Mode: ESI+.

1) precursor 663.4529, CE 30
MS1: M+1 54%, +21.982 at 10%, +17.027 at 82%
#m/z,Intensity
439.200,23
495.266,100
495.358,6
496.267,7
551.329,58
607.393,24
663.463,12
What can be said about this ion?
Likely Tris(2,4-di-tert-butylphenyl)phosphate, CC(C)(C)c1ccc(OP(=O)(Oc2ccc(C(C)(C)C)cc2C(C)(C)C)Oc2ccc(C(C)(C)C)cc2C(C)(C)C)c(C(C)(C)C)c1 (C42H63O4P, [M+H]+). It comes off at 1460 s.

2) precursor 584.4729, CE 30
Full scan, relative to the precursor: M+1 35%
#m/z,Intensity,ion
89.060,89,C4H9O2+
119.073,14,
133.085,100,C6H13O3+
177.112,31,C8H17O4+
435.308,14,
478.897,13,
573.546,15,
Best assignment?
[M+NH4]+ of C30H62O9; a weak lead is CCCCCCCCCCCCCCOCCOCCOCCOCCOCCOCCOCCOCCO or something close to it. Class: Organooxygen compounds. Estimated probability 0.58. It comes off at 1462 s.
Ranked candidates for C30H62O9 [M+NH4]+: 0.58 CCCCCCCCCCCCCCOCCOCCOCCOCCOCCOCCOCCOCCO; 0.42 other

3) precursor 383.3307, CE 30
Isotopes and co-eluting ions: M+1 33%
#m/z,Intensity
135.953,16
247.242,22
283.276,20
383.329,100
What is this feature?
Best ion formula, uncertain: C27H43O+. It comes off at 1458 s.

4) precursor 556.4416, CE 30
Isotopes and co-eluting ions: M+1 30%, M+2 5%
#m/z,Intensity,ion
89.059,92,C4H9O2+
133.086,100,C6H13O3+
177.112,30,C8H17O4+
371.227,21,C16H35O9+
What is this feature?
[M+NH4]+ of C28H58O9; a weak lead is Octaethylene glycol monododecyl ether, CCCCCCCCCCCCOCCOCCOCCOCCOCCOCCOCCOCCO or something close to it. Class: Organooxygen compounds. Estimated probability 0.70. It comes off at 1458 s.
Ranked candidates for C28H58O9 [M+NH4]+: 0.70 Octaethylene glycol monododecyl ether, CCCCCCCCCCCCOCCOCCOCCOCCOCCOCCOCCOCCO; 0.30 other

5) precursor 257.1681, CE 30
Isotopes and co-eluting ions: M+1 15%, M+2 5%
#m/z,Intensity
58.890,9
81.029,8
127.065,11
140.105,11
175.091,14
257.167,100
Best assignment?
Best ion formula, uncertain: C13H25N2OS+. This scan alone may not settle the call. It comes off at 1458 s.

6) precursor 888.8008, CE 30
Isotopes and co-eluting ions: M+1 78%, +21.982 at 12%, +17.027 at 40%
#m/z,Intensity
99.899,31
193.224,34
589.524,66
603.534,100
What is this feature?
C56H106NO6+; most likely C56H102O6 as [M+NH4]+. No structure assigned. It comes off at 1462 s.

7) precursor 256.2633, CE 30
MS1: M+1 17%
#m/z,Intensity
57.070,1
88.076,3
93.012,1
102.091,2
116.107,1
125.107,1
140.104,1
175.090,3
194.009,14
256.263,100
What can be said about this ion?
Best ion formula, uncertain: C16H34NO+. It comes off at 1457 s.

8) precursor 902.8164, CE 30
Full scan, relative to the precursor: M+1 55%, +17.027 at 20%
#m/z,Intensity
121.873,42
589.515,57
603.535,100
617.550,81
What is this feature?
Composition C57H108NO6+; not identified further. It comes off at 1455 s.

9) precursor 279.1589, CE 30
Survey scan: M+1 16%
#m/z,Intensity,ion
57.070,5,C4H9+
149.023,100,C8H5O3+
167.034,4,C8H7O4+
Which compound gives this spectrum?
[M+H]+ of C16H22O4; best candidate, uncertain: MEHP, CCCCC(CC)COC(=O)c1ccccc1C(=O)O. Class: Benzene and substituted derivatives. Estimated probability 0.66. It comes off at 1459 s.
Ranked candidates for C16H22O4 [M+H]+: 0.66 MEHP, CCCCC(CC)COC(=O)c1ccccc1C(=O)O; 0.04 Octyl hydrogen phthalate, CCCCCCCCOC(=O)c1ccccc1C(=O)O; 0.30 other

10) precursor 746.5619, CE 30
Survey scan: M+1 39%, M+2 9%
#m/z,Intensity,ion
89.060,95,C4H9O2+
124.030,21,
133.086,100,C6H13O3+
135.025,25,
354.974,23,
Annotation?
[M+NH4]+ of C37H76O13; a weak lead is CCCCCCCCCCCCCOCCOCCOCCOCCOCCOCCOCCOCCOCCOCCOCCOCCO or something close to it. Estimated probability 0.51. It comes off at 1456 s.
Ranked candidates for C37H76O13 [M+NH4]+: 0.16 CCCCCCCCCCCCCOCCOCCOCCOCCOCCOCCOCCOCCOCCOCCOCCOCCO; 0.84 other

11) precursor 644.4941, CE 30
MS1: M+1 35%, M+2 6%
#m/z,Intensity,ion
89.059,100,C4H9O2+
108.134,13,
131.121,12,
133.085,74,C6H13O3+
177.112,29,C8H17O4+
204.052,13,
What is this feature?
C32H70NO11+; most likely C32H66O11 as [M+NH4]+. No structure assigned. Class: Organooxygen compounds. Estimated probability 0.86. It comes off at 1458 s.
Ranked candidates for C32H66O11 [M+NH4]+: 0.37 CCCCCCCCCCCCOCCOCCOCCOCCOCCOCCOCCOCCOCCOCCO; 0.06 CC(C)CC(C)CC(CC(C)C)OCCOCCOCCOCCOCCOCCOCCOCCOCCOCCO; 0.04 CCCCCCCCCCC(C)OCCOCCOCCOCCOCCOCCOCCOCCOCCOCCO (in silico); 0.53 other

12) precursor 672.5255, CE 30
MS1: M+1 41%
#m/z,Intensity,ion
89.059,100,C4H9O2+
133.085,97,C6H13O3+
177.112,26,C8H17O4+
225.272,17,
651.347,20,
Which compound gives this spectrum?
[M+NH4]+ of C34H70O11; a weak lead is CCCCCCCCCCCCCCOCCOCCOCCOCCOCCOCCOCCOCCOCCOCCO or something close to it. Class: Organooxygen compounds. Estimated probability 0.51. It comes off at 1460 s.
Ranked candidates for C34H70O11 [M+NH4]+: 0.37 CCCCCCCCCCCCCCOCCOCCOCCOCCOCCOCCOCCOCCOCCOCCO; 0.63 other

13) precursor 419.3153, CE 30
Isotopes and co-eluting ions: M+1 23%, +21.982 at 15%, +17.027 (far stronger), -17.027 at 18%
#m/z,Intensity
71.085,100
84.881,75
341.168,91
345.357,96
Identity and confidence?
Best ion formula, uncertain: C26H43O4+. Some main peaks are unassigned, so the spectrum may be mixed. It comes off at 1462 s.

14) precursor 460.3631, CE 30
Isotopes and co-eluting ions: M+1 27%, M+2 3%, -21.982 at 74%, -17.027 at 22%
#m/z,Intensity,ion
119.085,62,C9H11+
135.081,25,C9H11O+
159.065,100,C7H11O4+
383.314,68,C23H43O4+ loss of C2H7NO2
Identity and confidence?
Best ion formula, uncertain: C25H50NO6+. It comes off at 1461 s.

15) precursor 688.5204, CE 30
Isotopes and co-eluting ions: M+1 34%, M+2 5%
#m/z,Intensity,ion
89.060,100,C4H9O2+
133.086,100,C6H13O3+
140.975,26,
195.798,25,
What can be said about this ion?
[M+NH4]+ of C34H70O12; a weak lead is CCCCCCCCCCCCOCCOCCOCCOCCOCCOCCOCCOCCOCCOCCOCCO or something close to it. Estimated probability 0.51. It comes off at 1460 s.
Ranked candidates for C34H70O12 [M+NH4]+: 0.28 CCCCCCCCCCCCOCCOCCOCCOCCOCCOCCOCCOCCOCCOCCOCCO; 0.03 CCCCCCCOCCOCCOCCOCCOCCOCCOCCOCCOCCOCCOCCOCCCCC; 0.03 CCCCCCOCCOCCOCCOCCOCCOCCOCCOCCOCCOCCOCCOCCCCCC; 0.66 other

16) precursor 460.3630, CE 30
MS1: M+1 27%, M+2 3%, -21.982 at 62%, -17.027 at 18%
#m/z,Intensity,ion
119.076,18,
119.086,63,C9H11+
159.065,100,C7H11O4+
383.315,90,C23H43O4+ loss of C2H7NO2
What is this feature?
Best ion formula, uncertain: C25H50NO6+. It comes off at 1456 s.

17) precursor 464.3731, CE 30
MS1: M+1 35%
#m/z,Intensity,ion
74.096,100,C4H12N+
88.112,11,C5H14N+
Identity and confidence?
Best ion formula, uncertain: C28H50NO4+. Estimated probability 0.85. It comes off at 1461 s.

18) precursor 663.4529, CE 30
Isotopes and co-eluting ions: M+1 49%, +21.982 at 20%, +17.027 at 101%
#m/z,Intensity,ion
296.729,5,
439.202,26,C26H32O4P+
495.265,100,C30H40O4P+
551.328,57,C34H48O4P+
552.323,4,
604.275,4,
607.394,16,
Best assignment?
Likely Tris(2,4-di-tert-butylphenyl)phosphate, CC(C)(C)c1ccc(OP(=O)(Oc2ccc(C(C)(C)C)cc2C(C)(C)C)Oc2ccc(C(C)(C)C)cc2C(C)(C)C)c(C(C)(C)C)c1 (C42H63O4P, [M+H]+). Class: Organic phosphoric acids and derivatives. Estimated probability 0.80. It comes off at 1455 s.
Ranked candidates for C42H63O4P [M+H]+: 0.80 Tris(2,4-di-tert-butylphenyl)phosphate, CC(C)(C)c1ccc(OP(=O)(Oc2ccc(C(C)(C)C)cc2C(C)(C)C)Oc2ccc(C(C)(C)C)cc2C(C)(C)C)c(C(C)(C)C)c1; 0.04 tris(3,5-ditert-butylphenyl) phosphate, CC(C)(C)c1cc(OP(=O)(Oc2cc(C(C)(C)C)cc(C(C)(C)C)c2)Oc2cc(C(C)(C)C)cc(C(C)(C)C)c2)cc(C(C)(C)C)c1; 0.16 other

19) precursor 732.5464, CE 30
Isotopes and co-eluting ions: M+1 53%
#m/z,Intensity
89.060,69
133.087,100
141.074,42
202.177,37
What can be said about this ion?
Best ion formula, uncertain: C36H78NO13+. It comes off at 1459 s.

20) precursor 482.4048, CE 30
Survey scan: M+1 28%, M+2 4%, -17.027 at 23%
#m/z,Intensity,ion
88.112,6,
89.059,95,
133.086,100,
177.112,28,
195.122,7,C8H19O5+
239.148,7,C10H23O6+
283.175,53,C12H27O7+
What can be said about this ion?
C25H56NO7+; most likely C25H52O7 as [M+NH4]+. No structure assigned. Class: Organooxygen compounds. Estimated probability 0.89. It comes off at 1460 s.
Ranked candidates for C25H52O7 [M+NH4]+: 0.27 CCCCCCCCCCCCCOCCOCCOCCOCCOCCOCCO; 0.08 CCCCCCCCCCCC(C)OCCOCCOCCOCCOCCOCCO (in silico); 0.65 other

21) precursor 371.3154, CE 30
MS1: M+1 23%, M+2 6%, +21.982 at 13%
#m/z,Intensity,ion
104.881,38,
111.044,66,C6H7O2+
129.055,100,C6H9O3+
303.131,41,
Best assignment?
Best ion formula, uncertain: C22H43O4+. Estimated probability 0.89. It comes off at 1460 s.

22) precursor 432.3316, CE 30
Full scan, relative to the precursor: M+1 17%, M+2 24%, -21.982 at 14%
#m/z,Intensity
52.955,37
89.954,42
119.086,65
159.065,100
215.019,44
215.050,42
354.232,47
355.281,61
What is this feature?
Composition C23H46NO6+; not identified further. This scan alone may not settle the call. Some main peaks are unassigned, so the spectrum may be mixed. It comes off at 1456 s.

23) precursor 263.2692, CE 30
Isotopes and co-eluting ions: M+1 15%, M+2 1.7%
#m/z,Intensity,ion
132.138,100,C7H18NO+
146.154,21,C8H20NO+
181.841,4,
237.060,4,
Annotation?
Best ion formula, uncertain: C14H35N2O2+. Estimated probability 0.51. It comes off at 1458 s.

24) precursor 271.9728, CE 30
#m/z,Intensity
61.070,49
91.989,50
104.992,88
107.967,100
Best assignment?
Reads as salt cluster ion (C4H6NO7Na4+). This scan alone may not settle the call. Estimated probability 0.95. The spectrum may be mixed. It comes off at 1459 s.

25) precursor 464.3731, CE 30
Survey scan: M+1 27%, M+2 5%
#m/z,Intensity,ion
74.096,100,C4H12N+
88.112,11,C5H14N+
Which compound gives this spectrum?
Best ion formula, uncertain: C28H50NO4+. Estimated probability 0.75. It comes off at 1456 s.

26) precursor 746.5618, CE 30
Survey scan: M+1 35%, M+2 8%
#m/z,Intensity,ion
89.060,81,C4H9O2+
90.860,26,
133.086,100,C6H13O3+
151.099,27,C9H13NO+•
151.836,29,
177.113,47,
587.124,27,
Which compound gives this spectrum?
Best ion formula, uncertain: C37H80NO13+. Class: Organooxygen compounds. Estimated probability 0.88. It comes off at 1462 s.

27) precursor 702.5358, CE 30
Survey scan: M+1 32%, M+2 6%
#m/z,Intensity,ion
89.060,93,C4H9O2+
133.086,100,C6H13O3+
156.894,15,
177.113,21,C8H17O4+
662.751,13,
Identity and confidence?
C35H76NO12+; most likely C35H72O12 as [M+NH4]+. No structure assigned. Class: Organooxygen compounds. Estimated probability 0.81. It comes off at 1457 s.
Ranked candidates for C35H72O12 [M+NH4]+: 0.49 CCCCCCCCCCCCCOCCOCCOCCOCCOCCOCCOCCOCCOCCOCCOCCO; 0.03 CC(C)CCCCCCCCCCOCCOCCOCCOCCOCCOCCOCCOCCOCCOCCOCCO; 0.48 other

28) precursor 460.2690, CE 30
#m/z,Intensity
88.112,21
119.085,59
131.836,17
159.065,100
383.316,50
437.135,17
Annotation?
Small ions: 159.065 C7H11O4+, 119.085 C9H11+. The spectrum may be mixed. It comes off at 1462 s.

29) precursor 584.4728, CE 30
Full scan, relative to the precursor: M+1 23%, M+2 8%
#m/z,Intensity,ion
89.059,82,C4H9O2+
133.086,100,C6H13O3+
154.974,14,
177.112,22,C8H17O4+
230.813,14,
276.348,12,
371.226,16,C16H35O9+
Best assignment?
[M+NH4]+ of C30H62O9; a weak lead is CCCCCCCCCCCCCCOCCOCCOCCOCCOCCOCCOCCOCCO or something close to it. Class: Organooxygen compounds. Estimated probability 0.60. It comes off at 1456 s.
Ranked candidates for C30H62O9 [M+NH4]+: 0.60 CCCCCCCCCCCCCCOCCOCCOCCOCCOCCOCCOCCOCCO; 0.40 other

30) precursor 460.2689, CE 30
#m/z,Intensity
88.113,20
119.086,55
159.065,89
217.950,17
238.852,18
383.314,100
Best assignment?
Small ions: 159.065 C7H11O4+, 119.086 C9H11+. The spectrum may be mixed. It comes off at 1455 s.

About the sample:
Species: Caenorhabditis elegans
Acquired on: Thermo Orbitrap ID-X Tribrid
This injection: genotype: wild type; time: day 1 adult; material: whole worms (day 1 adults); method: positive mode lipidomics, C18; medium: NGM plates with OP50, 51 mM NaCl; sample source: C.Elegans tissue
Study: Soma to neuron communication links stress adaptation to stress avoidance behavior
